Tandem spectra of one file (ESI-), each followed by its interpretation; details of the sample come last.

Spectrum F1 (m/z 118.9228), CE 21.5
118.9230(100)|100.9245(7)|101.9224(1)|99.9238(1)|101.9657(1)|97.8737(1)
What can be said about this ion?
Reads as inorganic or metal-containing ion. Estimated probability 0.65. tR 543 s.

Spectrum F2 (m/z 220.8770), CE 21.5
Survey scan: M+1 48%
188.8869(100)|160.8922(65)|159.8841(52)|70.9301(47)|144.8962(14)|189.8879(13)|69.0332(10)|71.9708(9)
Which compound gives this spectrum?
Reads as inorganic or metal-containing ion. Estimated probability 0.80. tR 534 s.

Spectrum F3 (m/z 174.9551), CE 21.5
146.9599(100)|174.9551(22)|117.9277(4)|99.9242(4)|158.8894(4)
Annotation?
Reads as inorganic or metal-containing ion. Estimated probability 0.80. tR 537 s.

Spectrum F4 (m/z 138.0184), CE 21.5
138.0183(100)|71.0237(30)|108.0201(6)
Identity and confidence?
Reads as inorganic or metal-containing ion. This scan alone may not settle the call. Estimated probability 0.78. tR 538 s.

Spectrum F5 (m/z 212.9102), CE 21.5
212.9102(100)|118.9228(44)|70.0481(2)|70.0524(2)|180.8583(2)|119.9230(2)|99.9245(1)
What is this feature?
Reads as inorganic or metal-containing ion. Estimated probability 0.80. tR 540 s.

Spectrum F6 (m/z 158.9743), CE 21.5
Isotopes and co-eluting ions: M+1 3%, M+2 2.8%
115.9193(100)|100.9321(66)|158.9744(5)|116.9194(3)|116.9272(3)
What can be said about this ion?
Reads as inorganic or metal-containing ion. Estimated probability 0.80. tR 536 s.

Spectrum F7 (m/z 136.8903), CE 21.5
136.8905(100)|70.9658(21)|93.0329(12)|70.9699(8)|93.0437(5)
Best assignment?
Reads as inorganic or metal-containing ion. This scan alone may not settle the call. Estimated probability 0.78. tR 541 s.

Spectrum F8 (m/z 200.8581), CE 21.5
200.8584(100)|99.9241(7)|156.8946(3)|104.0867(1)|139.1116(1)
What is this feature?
Reads as inorganic or metal-containing ion. This scan alone may not settle the call. Estimated probability 0.78. tR 545 s.

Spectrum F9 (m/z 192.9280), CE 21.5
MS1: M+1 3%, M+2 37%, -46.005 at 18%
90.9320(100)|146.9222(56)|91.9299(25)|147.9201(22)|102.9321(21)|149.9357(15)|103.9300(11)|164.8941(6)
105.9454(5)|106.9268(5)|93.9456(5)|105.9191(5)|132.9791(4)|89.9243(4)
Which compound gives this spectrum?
Reads as inorganic or metal-containing ion. Estimated probability 0.80. tR 539 s.

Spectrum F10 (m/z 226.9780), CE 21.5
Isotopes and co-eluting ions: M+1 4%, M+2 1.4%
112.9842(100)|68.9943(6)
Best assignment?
Reads as inorganic or metal-containing ion. This scan alone may not settle the call. Estimated probability 0.78. tR 533 s.

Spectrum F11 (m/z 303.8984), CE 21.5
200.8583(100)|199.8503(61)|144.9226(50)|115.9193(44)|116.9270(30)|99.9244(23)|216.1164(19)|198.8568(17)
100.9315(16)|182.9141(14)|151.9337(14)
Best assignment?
Reads as inorganic or metal-containing ion. Estimated probability 0.80. tR 544 s.

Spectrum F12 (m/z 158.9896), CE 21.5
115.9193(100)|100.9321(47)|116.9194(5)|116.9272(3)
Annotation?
Reads as inorganic or metal-containing ion. Estimated probability 0.80. The spectrum may be mixed. tR 533 s.

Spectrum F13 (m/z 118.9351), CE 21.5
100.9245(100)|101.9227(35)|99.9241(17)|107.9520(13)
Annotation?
Reads as inorganic or metal-containing ion. This scan alone may not settle the call. Estimated probability 0.78. The spectrum may be mixed. tR 536 s.

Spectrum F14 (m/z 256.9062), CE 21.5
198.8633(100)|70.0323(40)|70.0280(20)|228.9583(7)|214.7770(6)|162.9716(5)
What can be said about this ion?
Reads as inorganic or metal-containing ion. Estimated probability 0.65. tR 539 s.

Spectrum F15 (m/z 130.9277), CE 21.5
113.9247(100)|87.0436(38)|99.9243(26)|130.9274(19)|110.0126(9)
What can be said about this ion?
Reads as inorganic or metal-containing ion. Estimated probability 0.80. tR 536 s.

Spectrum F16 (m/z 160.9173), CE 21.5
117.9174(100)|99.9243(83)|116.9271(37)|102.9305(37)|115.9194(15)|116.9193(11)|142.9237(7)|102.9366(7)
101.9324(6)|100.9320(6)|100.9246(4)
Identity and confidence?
Reads as inorganic or metal-containing ion. Estimated probability 0.80. The spectrum may be mixed. tR 538 s.

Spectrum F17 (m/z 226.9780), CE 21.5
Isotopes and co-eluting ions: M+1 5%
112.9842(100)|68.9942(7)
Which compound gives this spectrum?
Reads as inorganic or metal-containing ion. This scan alone may not settle the call. Estimated probability 0.78. tR 543 s.

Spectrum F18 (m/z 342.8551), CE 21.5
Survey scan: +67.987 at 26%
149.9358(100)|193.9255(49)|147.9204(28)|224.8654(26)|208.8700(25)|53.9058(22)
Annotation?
Reads as inorganic or metal-containing ion. Estimated probability 0.80. tR 532 s.

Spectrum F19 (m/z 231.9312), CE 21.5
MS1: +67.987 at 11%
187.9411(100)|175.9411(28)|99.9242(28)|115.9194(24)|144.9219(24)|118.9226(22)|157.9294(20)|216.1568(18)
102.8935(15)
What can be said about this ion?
Reads as inorganic or metal-containing ion. Estimated probability 0.80. tR 538 s.

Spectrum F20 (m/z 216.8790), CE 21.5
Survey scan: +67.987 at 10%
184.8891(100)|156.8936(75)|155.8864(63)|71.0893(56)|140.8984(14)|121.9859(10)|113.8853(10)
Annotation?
Reads as inorganic or metal-containing ion. Estimated probability 0.80. tR 544 s.

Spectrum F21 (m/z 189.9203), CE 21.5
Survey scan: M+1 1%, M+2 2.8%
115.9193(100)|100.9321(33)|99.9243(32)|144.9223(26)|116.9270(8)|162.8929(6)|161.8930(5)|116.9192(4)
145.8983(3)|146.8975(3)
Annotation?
Reads as inorganic or metal-containing ion. Estimated probability 0.80. tR 542 s.

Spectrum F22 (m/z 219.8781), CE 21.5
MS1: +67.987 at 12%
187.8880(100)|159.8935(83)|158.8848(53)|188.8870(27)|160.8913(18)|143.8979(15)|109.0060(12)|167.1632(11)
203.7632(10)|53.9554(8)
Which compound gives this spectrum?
Reads as inorganic or metal-containing ion. Estimated probability 0.80. tR 534 s.

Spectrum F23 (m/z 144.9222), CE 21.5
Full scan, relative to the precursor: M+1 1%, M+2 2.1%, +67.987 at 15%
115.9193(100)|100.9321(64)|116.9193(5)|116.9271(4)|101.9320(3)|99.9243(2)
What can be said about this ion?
Reads as inorganic or metal-containing ion. Estimated probability 0.80. tR 533 s.

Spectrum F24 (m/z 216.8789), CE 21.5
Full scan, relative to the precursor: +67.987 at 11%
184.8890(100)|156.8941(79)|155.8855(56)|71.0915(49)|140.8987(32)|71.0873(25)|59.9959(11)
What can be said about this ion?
Reads as inorganic or metal-containing ion. Estimated probability 0.80. tR 533 s.

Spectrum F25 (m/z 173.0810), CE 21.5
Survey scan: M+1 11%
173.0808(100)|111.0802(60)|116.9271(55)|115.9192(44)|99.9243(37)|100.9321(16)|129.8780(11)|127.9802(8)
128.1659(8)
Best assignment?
Reads as inorganic or metal-containing ion. Estimated probability 0.80. tR 535 s.

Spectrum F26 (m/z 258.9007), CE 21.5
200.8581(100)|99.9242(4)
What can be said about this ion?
Reads as inorganic or metal-containing ion. This scan alone may not settle the call. Estimated probability 0.78. tR 540 s.

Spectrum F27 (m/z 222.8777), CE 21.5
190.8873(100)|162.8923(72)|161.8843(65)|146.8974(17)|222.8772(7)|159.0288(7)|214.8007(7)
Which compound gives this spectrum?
Reads as inorganic or metal-containing ion. Estimated probability 0.80. tR 536 s.

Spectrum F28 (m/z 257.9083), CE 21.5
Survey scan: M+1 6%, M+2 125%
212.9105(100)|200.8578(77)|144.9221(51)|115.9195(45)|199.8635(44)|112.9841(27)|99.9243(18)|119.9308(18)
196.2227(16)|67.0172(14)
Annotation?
Reads as inorganic or metal-containing ion. Estimated probability 0.80. tR 538 s.

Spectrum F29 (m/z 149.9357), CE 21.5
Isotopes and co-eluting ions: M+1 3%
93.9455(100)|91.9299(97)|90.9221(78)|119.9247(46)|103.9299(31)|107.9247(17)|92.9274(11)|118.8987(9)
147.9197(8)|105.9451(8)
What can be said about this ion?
Reads as inorganic or metal-containing ion. Estimated probability 0.80. tR 543 s.

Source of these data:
Sample origin: Solanum lycopersicum
Acquired on: Thermo Q Exactive Plus Orbitrap
Strain: Moneymaker
Extract: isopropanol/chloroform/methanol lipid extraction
Material: roots
Treatment: hypoxia (48 h waterlogging)
Method: C30 reversed phase, negative mode
Run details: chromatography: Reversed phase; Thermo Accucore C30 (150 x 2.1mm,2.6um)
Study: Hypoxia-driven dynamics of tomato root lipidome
